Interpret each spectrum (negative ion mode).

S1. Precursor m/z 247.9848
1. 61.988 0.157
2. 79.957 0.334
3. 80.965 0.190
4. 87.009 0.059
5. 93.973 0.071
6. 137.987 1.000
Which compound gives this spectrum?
Likely inorganic or metal-containing ion. Estimated probability 0.80. RT = 156 s Energy setting: 77.

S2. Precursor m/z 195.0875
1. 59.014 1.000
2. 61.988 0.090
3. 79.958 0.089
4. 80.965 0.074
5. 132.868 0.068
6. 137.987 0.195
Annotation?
Ion formula probably C7H15O6-. This ion alone may not settle the call. Estimated probability 0.79. RT = 157 s Energy setting: 77.
Fragment ions: 59.014 C2H3O2- loss of C5H12O4

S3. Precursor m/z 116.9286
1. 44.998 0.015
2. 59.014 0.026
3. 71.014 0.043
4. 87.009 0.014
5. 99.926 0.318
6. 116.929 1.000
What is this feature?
Formula: undetermined. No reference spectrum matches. RT = 161 s Energy setting: 77.

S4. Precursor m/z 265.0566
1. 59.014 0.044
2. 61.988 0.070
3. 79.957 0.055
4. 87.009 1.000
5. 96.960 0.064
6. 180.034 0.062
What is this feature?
Ion formula probably C9H13O9-. Estimated probability 0.79. RT = 158 s Energy setting: 77.
Structure candidates for C9H14O9 [M-H]-, most likely first: CC(=O)C(=O)OC1(O)OC(CO)C(O)C(O)C1O: 27% | something else: 73%
Fragment ions: 59.014 C2H3O2- | 87.009 C3H3O3- loss of C6H10O6

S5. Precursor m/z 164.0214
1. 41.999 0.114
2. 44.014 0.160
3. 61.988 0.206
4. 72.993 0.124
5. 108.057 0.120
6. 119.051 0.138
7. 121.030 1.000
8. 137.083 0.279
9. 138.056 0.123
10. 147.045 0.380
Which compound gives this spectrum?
Composition C5H2N5O2-; not identified further. A better scan would help confirm this. Much of the strong signal is not assigned to this ion. RT = 161 s Energy setting: 77.

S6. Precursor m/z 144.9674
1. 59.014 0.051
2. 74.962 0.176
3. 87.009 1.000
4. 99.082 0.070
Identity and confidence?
Formula: undetermined. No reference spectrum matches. RT = 154 s Energy setting: 77.

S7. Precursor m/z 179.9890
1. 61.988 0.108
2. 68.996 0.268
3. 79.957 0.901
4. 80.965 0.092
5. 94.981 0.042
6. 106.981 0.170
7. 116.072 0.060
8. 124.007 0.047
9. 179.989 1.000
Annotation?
Tentative formulas, best first: C4H7NO3PS-, score 0.54. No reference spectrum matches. The spectrum may be mixed. RT = 156 s Energy setting: 77.

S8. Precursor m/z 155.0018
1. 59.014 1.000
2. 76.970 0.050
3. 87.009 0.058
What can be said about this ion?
Ion formula probably C3H7O5S-. A better scan would help confirm this. Estimated probability 0.70. RT = 152 s Energy setting: 77.
Fragment ions: 59.014 C2H3O2- loss of CH4O3S | 76.970 CHO2S- loss of C2H6O3 | 87.009 C3H3O3- loss of H4O2S

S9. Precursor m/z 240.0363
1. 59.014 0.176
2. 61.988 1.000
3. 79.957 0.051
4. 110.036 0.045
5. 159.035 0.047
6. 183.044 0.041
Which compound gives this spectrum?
Tentative formulas, best first: C6H10NO9-, score 0.69. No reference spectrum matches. RT = 160 s Energy setting: 77.

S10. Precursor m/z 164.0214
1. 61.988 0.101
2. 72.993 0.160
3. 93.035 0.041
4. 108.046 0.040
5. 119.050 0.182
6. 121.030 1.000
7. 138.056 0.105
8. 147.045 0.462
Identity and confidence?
Composition C5H2N5O2-; not identified further. A better scan would help confirm this. Much of the strong signal is not assigned to this ion. RT = 155 s Energy setting: 77.

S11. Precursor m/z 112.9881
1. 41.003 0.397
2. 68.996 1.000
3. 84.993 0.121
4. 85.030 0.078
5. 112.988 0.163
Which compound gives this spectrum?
Ion C4HO4-, likely [M-H]- of C4H2O4; structure open. RT = 159 s Energy setting: 77.

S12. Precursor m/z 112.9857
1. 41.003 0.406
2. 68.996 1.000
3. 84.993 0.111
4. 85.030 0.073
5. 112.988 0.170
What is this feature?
Precursor loses CO2 to 68.996. Fragments with one fitting formula: 41.003 C2HO-. Formula: undetermined. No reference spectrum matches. The spectrum may be mixed. RT = 159 s Energy setting: 77.

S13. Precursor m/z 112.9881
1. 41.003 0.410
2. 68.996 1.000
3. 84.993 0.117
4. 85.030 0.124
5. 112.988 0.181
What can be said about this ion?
Fragments with one fitting formula: 41.003 C2HO-. Formula: undetermined. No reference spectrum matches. The spectrum may be mixed. RT = 153 s Energy setting: 77.

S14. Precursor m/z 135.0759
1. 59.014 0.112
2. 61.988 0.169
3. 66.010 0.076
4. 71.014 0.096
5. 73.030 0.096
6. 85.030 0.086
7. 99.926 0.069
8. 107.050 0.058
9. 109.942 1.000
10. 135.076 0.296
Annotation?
Fragments with one fitting formula: 73.030 C3H5O2-, 59.014 C2H3O2-. Formula: undetermined. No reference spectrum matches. RT = 154 s Energy setting: 77.

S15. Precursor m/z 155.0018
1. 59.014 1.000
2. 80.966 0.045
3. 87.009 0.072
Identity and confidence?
Ion formula probably C3H7O5S-. Estimated probability 0.71. RT = 157 s Energy setting: 77.
Structure candidates for C3H8O5S [M-H]-, most likely first: 2,3-dihydroxypropyl hydrogen sulfite, O=S(O)OCC(O)CO: 14% | 2,2-dihydroxypropyl hydrogen sulfite, CC(O)(O)COS(=O)O: 3% | something else: 83%
Fragment ions: 59.014 C2H3O2- loss of CH4O3S | 80.966 HO3S- loss of C3H6O2 | 87.009 C3H3O3- loss of H4O2S

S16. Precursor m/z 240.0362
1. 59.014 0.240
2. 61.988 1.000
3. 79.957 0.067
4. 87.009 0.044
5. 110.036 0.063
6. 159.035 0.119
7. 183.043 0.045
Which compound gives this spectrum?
Ion formula probably C6H10NO9-. Estimated probability 0.51. RT = 154 s Energy setting: 77.
Fragment ions: 59.014 C2H3O2- loss of C4H7NO7 | 87.009 C3H3O3- loss of C3H7NO6

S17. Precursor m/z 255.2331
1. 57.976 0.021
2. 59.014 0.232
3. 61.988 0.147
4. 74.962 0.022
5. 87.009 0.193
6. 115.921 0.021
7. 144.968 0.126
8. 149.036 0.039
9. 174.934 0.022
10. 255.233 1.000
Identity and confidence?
Composition C16H31O2-; not identified further. The spectrum may be mixed. RT = 160 s Energy setting: 77.

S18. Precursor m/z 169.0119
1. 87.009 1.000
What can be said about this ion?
Ion C5H6NaO5-, likely [M-H+HCOONa]- of C4H6O3; structure open. This ion alone may not settle the call. Estimated probability 0.84. RT = 156 s Energy setting: 77.
Fragment ions: 87.009 C3H3O3- loss of C2H3NaO2

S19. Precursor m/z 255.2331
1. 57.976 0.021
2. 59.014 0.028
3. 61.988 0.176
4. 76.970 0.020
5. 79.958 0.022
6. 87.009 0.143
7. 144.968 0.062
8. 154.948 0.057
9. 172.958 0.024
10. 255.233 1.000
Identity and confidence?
Composition C16H31O2-; not identified further. RT = 154 s Energy setting: 77.

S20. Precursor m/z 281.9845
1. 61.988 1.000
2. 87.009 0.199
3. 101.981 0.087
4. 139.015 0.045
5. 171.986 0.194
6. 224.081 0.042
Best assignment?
Tentative formulas, best first: C8H9ClNO6S-, score 0.62. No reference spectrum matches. RT = 159 s Energy setting: 77.

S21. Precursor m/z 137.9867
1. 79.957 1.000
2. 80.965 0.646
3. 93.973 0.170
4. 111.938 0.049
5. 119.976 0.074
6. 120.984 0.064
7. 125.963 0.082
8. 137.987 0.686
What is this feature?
[M-H]- of C2H5NO4S; best candidate, uncertain: 2-nitrosoethanesulfonic acid, O=NCCS(=O)(=O)O. Likely class: Organic sulfonic acids and derivatives. Estimated probability 0.52. RT = 153 s Energy setting: 77.
Structure candidates for C2H5NO4S [M-H]-, most likely first: 2-nitrosoethanesulfonic acid, O=NCCS(=O)(=O)O: 52% | something else: 48%
Fragment ions: 80.965 HO3S- loss of C2H3NO | 119.976 C2H2NO3S- loss of H2O | 137.987 C2H4NO4S- (precursor)

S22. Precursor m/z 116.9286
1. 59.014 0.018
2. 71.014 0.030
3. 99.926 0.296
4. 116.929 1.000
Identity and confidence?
Formula: undetermined. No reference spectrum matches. RT = 155 s Energy setting: 77.

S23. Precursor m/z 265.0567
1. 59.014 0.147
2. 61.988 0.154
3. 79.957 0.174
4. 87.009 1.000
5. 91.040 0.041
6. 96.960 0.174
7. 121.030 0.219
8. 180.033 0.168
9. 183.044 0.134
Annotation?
Ion formula probably C9H13O9-. Estimated probability 0.79. RT = 153 s Energy setting: 77.
Fragment ions: 59.014 C2H3O2- | 87.009 C3H3O3- loss of C6H10O6 | 91.040 C3H7O3- loss of C6H6O6 | 121.030 C7H5O2- loss of C2H8O7

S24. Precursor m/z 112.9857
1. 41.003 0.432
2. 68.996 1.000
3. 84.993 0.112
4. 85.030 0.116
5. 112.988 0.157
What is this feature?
Precursor loses CO2 to 68.996. Fragments with one fitting formula: 41.003 C2HO-. Formula: undetermined. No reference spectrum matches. The spectrum may be mixed. RT = 154 s Energy setting: 77.

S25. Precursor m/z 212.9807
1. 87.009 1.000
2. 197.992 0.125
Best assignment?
Fragments with one fitting formula: 87.009 C3H3O3-. Tentative formulas, best first: C4H6O8P-, score 0.63. The first would be C4H7O8P as [M-H]-. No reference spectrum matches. The spectrum may be mixed. RT = 155 s Energy setting: 77.

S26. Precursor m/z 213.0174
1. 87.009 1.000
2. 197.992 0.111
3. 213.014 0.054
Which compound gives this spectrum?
Ion formula probably C6H10ClO6-. Estimated probability 0.77. The spectrum may be mixed. RT = 155 s Energy setting: 77.
Structure candidates for C6H10O6 [M+Cl]-, most likely first: 2,3,4-trihydroxy-5-(hydroxymethyl)oxolane-2-carbaldehyde, O=CC1(O)OC(CO)C(O)C1O: 8% | Glucosone, O=CC(=O)C(O)C(O)C(O)CO: 8% | [(2R,3S,4R)-3,4,5-trihydroxy-1-oxopentan-2-yl] formate, O=COC(C=O)C(O)C(O)CO: 5% | [2,4-dihydroxy-5-(hydroxymethyl)oxolan-3-yl] formate, O=COC1C(O)OC(CO)C1O: 4% | 2-hydroxy-2-[(1R,2R)-1,2,3-trihydroxypropyl]propanedial, O=CC(O)(C=O)C(O)C(O)CO: 4% | something else: 71%
Fragment ions: 87.009 C3H3O3- loss of C3H7ClO3

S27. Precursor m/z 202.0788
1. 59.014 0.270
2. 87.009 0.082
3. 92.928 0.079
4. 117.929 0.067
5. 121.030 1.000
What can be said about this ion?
Formula: undetermined. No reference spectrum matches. RT = 158 s Energy setting: 77.

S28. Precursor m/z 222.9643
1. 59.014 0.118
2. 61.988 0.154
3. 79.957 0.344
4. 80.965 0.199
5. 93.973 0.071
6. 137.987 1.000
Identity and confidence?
Likely inorganic or metal-containing ion. Estimated probability 0.80. RT = 152 s Energy setting: 77.

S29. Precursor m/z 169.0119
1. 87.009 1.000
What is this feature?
Ion C5H6NaO5-, likely [M-H+HCOONa]- of C4H6O3; structure open. This ion alone may not settle the call. Estimated probability 0.84. RT = 160 s Energy setting: 77.
Fragment ions: 87.009 C3H3O3- loss of C2H3NaO2

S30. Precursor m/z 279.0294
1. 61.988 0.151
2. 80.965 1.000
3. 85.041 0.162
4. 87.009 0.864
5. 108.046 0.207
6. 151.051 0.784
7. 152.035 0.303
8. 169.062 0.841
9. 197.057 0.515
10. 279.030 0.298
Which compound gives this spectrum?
Tentative formulas, best first: C8H11N2O7S-, score 0.81. If C8H11N2O7S-: fragments: 197.057 C8H9N2O4-, 169.062 C7H9N2O3-, 152.035 C7H6NO3-, 151.051 C7H7N2O2-, 108.046 C6H6NO-, 87.009 C3H3O3-, 85.041 C3H5N2O-, 80.965 HO3S-. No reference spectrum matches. RT = 157 s Energy setting: 77.

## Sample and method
Source: Mus musculus
Acquired on: Thermo orbitrap exploris 240
Study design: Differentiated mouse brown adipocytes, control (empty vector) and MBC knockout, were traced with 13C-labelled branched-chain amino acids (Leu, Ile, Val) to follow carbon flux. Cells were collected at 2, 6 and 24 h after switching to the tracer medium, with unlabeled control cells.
This injection: treatment: 13C-labelled BCAA (Leu, Ile, Val) tracer; genotype: MBC knockout; material: differentiated brown adipocytes; time: 6 h; chromatography: HILIC; ACQUITY UPLC BEH Amide (100 × 2.1mm, 1.7um)
Data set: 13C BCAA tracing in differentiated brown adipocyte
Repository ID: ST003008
